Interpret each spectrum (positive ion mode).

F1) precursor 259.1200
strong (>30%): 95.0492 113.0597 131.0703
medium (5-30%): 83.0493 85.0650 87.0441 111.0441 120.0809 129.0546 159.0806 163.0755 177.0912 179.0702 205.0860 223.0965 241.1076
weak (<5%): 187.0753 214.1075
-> By mass alone: 120.0809 C8H10N+, 111.0441 C6H7O2+, 95.0492 C6H7O+, 85.0650 C5H9O+, 83.0493 C5H7O+. Tentative formulas, best first: C11H20N2O3P+ (score 0.08, explains 87%). tR 332 s.

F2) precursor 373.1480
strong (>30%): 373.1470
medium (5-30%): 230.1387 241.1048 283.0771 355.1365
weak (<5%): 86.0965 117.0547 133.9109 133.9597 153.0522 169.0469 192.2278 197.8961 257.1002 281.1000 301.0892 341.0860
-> Precursor loses H2O to 355.1365, C5H8O4 to 241.1048. By mass alone: 117.0547 C5H9O3+, 86.0965 C5H12N+. Commonly read as 86.0965 (leucine or isoleucine immonium), though other structures fit. Tentative formulas, best first: C16H22N4NaO5+ (score 0.13, explains 72%). tR 337 s.

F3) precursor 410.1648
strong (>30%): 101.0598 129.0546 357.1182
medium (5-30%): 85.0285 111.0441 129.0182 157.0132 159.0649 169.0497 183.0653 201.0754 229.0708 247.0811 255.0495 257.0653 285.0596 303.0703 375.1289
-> Precursor loses H2O + NH3 to 375.1289. Ion C16H28NO11+, likely [M+NH4]+ of C16H24O11; structure open. tR 323 s.

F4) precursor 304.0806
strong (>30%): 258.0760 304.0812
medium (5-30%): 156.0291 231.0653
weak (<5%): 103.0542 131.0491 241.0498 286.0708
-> Precursor loses CH2O2 to 258.0760. Assigned ions: 258.0760 C14H12NO4+, 231.0653 C13H11O4+, 156.0291 C6H6NO4+, 103.0542 C8H7+. Best ion formula, uncertain: C15H14NO6+. tR 319 s.

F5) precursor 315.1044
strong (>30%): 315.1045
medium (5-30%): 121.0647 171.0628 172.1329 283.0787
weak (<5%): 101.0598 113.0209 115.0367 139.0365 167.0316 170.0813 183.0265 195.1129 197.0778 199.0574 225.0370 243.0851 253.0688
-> Precursor loses CH4O to 283.0787. Assigned ions: 283.0787 C11H16NaO7+, 183.0265 C6H8NaO5+, 171.0628 C6H12NaO4+, 139.0365 C5H8NaO3+, 121.0647 C8H9O+, 115.0367 C3H8NaO3+. Best ion formula, uncertain: C12H20NaO8+. tR 343 s.

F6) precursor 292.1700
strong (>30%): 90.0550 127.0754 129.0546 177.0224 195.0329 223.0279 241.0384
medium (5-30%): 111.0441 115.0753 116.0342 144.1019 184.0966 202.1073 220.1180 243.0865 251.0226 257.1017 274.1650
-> By mass alone: 116.0342 C4H6NO3+, 90.0550 C3H8NO2+. tR 358 s.

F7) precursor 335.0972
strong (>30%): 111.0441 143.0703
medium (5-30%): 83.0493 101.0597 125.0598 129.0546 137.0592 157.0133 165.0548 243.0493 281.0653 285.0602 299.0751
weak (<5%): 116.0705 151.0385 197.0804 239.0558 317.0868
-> Precursor loses 3 H2O to 281.0653. Fragment formulas: 281.0653 C13H13O7+, 143.0703 C7H11O3+, 129.0546 C6H9O3+, 111.0441 C6H7O2+, 101.0597 C5H9O2+, 83.0493 C5H7O+. Best ion formula, uncertain: C13H19O10+. tR 349 s.

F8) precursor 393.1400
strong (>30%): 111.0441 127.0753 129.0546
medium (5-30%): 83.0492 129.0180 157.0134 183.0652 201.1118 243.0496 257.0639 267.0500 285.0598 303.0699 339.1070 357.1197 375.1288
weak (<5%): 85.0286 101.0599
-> Precursor loses H2O to 375.1288. Peaks explained: 129.0546 C6H9O3+, 111.0441 C6H7O2+. Best ion formula, uncertain: C16H25O11+. tR 330 s.

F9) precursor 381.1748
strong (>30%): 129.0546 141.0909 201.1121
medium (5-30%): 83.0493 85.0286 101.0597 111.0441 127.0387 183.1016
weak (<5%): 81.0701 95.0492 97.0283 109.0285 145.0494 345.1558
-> Precursor loses C6H12O6 to 201.1121. Fragment formulas: 201.1121 C10H17O4+, 141.0909 C8H13O2+, 129.0546 C6H9O3+. Ion C16H29O10+, likely [M+H]+ of C16H28O10; structure open. tR 321 s.

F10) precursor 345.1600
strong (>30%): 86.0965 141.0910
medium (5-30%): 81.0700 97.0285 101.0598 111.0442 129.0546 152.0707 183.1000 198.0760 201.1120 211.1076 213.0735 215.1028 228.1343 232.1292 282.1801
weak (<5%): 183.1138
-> By mass alone: 111.0442 C6H7O2+, 101.0598 C5H9O2+, 97.0285 C5H5O2+, 86.0965 C5H12N+, 81.0700 C6H9+. Commonly read as 86.0965 (leucine or isoleucine immonium), though other structures fit. tR 320 s.

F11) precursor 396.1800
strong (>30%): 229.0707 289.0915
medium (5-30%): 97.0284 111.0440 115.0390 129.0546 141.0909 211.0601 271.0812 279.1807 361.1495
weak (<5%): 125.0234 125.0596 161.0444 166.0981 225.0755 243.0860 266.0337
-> By mass alone: 115.0390 C5H7O3+. Tentative formulas, best first: C16H31NO8P+ (score 0.14, explains 93%). tR 359 s.

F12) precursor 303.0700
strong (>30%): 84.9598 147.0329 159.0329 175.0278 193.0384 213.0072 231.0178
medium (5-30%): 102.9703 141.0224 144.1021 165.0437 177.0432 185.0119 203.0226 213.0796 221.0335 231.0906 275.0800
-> No annotation. tR 322 s.

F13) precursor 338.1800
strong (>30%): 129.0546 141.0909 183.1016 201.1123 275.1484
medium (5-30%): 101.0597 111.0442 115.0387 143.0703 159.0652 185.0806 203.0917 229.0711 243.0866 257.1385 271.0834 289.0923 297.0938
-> Ion C14H28NO8+, likely [M+NH4]+ of C14H24O8; structure open. tR 352 s.

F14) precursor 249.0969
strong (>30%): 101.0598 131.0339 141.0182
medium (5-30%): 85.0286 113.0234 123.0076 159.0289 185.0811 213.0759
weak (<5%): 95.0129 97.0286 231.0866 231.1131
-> Fragment formulas: 159.0289 C6H7O5+, 131.0339 C5H7O4+, 113.0234 C5H5O3+, 101.0598 C5H9O2+. Ion C10H17O7+, likely [M+H]+ of C10H16O7; structure open. tR 316 s.

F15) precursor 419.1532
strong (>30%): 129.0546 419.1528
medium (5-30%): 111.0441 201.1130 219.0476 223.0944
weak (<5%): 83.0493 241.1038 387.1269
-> By mass alone: 111.0441 C6H7O2+. Tentative formulas, best first: C16H28NaO11+ (score 0.40, explains 87%). tR 324 s.

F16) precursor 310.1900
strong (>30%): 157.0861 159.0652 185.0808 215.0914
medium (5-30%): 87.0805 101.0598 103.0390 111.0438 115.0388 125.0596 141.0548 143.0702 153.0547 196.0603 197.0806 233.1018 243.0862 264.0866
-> By mass alone: 103.0390 C4H7O3+, 101.0598 C5H9O2+, 87.0805 C5H11O+. tR 363 s.

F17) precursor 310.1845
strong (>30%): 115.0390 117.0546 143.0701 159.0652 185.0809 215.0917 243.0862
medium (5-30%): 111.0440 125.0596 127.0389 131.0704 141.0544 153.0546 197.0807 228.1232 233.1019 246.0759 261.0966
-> By mass alone: 131.0704 C6H11O3+, 117.0546 C5H9O3+. tR 338 s.

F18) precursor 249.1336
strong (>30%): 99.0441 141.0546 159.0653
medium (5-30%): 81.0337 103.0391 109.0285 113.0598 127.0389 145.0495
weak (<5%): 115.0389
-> Fragment formulas: 159.0653 C7H11O4+, 145.0495 C6H9O4+, 127.0389 C6H7O3+, 109.0285 C6H5O2+, 99.0441 C5H7O2+, 81.0337 C5H5O+. Ion C11H21O6+, likely [M+H]+ of C11H20O6; structure open. tR 343 s.

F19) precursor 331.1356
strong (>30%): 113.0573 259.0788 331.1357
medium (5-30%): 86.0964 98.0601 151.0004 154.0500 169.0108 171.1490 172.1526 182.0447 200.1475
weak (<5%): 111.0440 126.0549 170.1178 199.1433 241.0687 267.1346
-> By mass alone: 98.0601 C5H8NO+, 86.0964 C5H12N+. Commonly read as 86.0964 (leucine or isoleucine immonium), though other structures fit. tR 366 s.

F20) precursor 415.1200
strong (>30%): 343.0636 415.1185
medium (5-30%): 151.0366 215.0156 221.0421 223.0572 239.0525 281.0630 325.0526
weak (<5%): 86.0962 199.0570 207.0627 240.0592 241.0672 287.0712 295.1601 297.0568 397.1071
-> By mass alone: 86.0962 C5H12N+. tR 345 s.

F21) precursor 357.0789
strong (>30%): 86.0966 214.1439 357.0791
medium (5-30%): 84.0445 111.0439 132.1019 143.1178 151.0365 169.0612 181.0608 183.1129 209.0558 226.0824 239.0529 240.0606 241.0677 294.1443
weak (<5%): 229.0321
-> By mass alone: 86.0966 C5H12N+, 84.0445 C4H6NO+. Commonly read as 86.0966 (leucine or isoleucine immonium), 84.0445 (glutamate or glutamine fragment), though other structures fit. tR 322 s.

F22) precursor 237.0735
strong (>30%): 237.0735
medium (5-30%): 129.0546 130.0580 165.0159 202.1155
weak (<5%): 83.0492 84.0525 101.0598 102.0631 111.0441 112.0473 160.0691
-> Fragments: 165.0159 C6H6NaO4+, 129.0546 C6H9O3+, 111.0441 C6H7O2+, 101.0598 C5H9O2+, 83.0492 C5H7O+. Best ion formula, uncertain: C10H14NaO5+. tR 315 s.

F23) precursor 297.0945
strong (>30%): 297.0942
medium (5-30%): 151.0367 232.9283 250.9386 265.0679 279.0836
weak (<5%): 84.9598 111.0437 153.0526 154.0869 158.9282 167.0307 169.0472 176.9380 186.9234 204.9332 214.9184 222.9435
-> Precursor loses H2O to 279.0836, CH4O to 265.0679, C6H10O4 to 151.0367. Ion C12H18NaO7+, likely [M+Na]+ of C12H18O7; structure open. tR 337 s.

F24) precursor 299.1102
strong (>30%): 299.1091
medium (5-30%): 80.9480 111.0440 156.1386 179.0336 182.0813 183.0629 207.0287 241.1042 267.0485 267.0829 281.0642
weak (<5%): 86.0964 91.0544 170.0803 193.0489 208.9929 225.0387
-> Precursor loses CH4O to 267.0829. By mass alone: 91.0544 C7H7+, 86.0964 C5H12N+. tR 320 s.

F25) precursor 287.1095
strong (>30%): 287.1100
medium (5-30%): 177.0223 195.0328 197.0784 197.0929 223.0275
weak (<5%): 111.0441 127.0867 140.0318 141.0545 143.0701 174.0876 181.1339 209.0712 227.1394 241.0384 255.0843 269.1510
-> Precursor loses CH4O to 255.0843. By mass alone: 111.0441 C6H7O2+. tR 361 s.

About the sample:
Organism or sample type: Serratia plymuthica
Instrument: Q-Exactive
Preparation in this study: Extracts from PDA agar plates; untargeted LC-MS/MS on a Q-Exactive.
Treatment: monoculture
Medium: PDA agar
Title: Fusarium - Serratia Interaction
Keywords: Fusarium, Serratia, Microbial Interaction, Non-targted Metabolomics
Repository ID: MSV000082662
